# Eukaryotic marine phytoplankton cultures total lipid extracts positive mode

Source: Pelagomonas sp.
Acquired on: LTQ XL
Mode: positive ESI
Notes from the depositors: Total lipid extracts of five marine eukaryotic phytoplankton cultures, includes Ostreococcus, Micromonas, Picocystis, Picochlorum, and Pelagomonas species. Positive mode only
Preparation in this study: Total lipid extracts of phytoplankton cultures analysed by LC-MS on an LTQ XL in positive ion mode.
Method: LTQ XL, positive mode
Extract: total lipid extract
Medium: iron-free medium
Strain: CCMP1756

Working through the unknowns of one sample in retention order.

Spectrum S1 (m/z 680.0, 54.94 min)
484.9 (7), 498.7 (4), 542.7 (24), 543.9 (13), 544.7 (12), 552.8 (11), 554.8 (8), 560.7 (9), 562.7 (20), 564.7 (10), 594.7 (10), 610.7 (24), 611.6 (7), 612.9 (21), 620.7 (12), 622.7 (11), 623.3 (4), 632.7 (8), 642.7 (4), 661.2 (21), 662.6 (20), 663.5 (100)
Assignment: Reads as inorganic or metal-containing ion. Confidence 0.65.

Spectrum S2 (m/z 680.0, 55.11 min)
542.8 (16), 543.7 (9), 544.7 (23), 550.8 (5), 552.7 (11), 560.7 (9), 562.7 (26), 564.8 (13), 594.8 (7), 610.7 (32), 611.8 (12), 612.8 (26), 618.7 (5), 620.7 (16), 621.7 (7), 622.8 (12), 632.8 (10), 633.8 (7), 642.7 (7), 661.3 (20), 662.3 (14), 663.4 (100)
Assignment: Reads as inorganic or metal-containing ion. Confidence 0.65.

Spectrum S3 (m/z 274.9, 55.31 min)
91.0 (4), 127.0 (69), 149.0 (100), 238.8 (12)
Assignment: Reads as inorganic or metal-containing ion. Confidence 0.65.

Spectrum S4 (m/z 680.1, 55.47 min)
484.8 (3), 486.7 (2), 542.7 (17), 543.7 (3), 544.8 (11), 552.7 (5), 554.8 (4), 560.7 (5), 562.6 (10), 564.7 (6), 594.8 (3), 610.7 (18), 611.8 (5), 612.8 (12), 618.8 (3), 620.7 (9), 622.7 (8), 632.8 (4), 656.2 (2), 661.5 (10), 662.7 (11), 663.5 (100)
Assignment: Reads as inorganic or metal-containing ion. Confidence 0.65.

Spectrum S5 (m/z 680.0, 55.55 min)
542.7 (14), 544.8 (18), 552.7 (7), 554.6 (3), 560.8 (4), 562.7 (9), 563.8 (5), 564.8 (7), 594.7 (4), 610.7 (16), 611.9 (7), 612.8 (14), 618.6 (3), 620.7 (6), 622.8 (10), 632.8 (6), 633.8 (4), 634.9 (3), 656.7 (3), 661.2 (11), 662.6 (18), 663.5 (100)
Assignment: Reads as inorganic or metal-containing ion. Confidence 0.65.

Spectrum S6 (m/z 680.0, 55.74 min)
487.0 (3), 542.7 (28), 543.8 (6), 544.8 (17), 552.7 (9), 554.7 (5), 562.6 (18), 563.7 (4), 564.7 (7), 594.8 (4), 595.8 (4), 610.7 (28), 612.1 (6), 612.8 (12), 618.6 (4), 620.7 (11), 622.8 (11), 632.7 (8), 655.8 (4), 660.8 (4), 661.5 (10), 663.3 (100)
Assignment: Reads as inorganic or metal-containing ion. Confidence 0.65.

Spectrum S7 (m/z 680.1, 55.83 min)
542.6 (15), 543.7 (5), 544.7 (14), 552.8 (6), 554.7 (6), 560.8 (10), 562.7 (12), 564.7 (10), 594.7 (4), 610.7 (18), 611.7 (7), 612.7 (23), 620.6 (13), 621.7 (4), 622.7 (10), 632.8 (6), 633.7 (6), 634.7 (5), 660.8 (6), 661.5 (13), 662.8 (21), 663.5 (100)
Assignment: Reads as inorganic or metal-containing ion. Confidence 0.65.

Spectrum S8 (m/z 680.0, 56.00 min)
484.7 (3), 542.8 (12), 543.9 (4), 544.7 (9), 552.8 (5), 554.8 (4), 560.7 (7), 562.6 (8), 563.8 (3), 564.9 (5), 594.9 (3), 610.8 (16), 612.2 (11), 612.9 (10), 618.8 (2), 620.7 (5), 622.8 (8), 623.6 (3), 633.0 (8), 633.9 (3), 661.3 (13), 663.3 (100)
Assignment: Reads as inorganic or metal-containing ion. Confidence 0.65.

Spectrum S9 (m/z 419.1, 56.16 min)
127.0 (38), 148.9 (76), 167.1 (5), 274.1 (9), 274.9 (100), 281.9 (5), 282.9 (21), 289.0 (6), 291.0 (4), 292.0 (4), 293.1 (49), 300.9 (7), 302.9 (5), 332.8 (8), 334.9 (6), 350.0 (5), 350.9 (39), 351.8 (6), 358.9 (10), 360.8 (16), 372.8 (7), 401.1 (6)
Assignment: Reads as inorganic or metal-containing ion. Confidence 0.65.

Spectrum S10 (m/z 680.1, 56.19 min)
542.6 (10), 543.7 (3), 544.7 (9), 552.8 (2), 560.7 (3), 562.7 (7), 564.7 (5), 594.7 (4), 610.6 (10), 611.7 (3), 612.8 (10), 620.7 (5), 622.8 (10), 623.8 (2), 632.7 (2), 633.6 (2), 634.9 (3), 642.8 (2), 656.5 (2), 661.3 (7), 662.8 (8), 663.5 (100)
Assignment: Reads as inorganic or metal-containing ion. Confidence 0.65.

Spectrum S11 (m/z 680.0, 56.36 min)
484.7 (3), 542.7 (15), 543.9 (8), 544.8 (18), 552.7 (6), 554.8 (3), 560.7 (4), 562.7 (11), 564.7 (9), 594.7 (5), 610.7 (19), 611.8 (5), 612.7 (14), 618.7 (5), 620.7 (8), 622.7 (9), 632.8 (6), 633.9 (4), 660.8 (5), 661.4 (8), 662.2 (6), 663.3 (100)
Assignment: Reads as inorganic or metal-containing ion. Confidence 0.65.

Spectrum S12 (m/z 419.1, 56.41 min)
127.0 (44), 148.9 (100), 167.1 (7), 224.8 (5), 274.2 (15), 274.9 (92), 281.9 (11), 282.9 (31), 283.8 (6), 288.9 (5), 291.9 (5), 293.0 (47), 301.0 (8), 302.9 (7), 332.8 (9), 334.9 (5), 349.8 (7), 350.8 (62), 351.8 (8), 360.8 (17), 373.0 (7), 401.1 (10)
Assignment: Reads as inorganic or metal-containing ion. Confidence 0.65.

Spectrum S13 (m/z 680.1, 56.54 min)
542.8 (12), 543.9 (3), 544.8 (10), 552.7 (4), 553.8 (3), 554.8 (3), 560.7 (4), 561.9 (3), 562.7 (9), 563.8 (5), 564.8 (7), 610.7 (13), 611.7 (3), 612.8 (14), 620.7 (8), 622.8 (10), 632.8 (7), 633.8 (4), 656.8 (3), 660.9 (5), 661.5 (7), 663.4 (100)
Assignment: Reads as inorganic or metal-containing ion. Confidence 0.65.

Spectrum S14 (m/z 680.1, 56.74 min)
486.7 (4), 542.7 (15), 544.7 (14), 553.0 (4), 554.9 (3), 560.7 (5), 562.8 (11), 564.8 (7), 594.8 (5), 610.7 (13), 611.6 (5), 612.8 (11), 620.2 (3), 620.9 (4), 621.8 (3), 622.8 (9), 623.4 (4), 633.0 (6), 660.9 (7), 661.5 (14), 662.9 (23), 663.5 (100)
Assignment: Reads as inorganic or metal-containing ion. Confidence 0.65.

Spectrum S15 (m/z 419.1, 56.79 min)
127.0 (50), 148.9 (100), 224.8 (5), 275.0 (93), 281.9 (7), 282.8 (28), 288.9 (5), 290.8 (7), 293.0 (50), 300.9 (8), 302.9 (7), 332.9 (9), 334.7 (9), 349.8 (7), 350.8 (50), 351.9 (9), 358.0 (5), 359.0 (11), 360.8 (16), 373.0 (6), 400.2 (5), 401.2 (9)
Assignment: Reads as inorganic or metal-containing ion. Confidence 0.65.
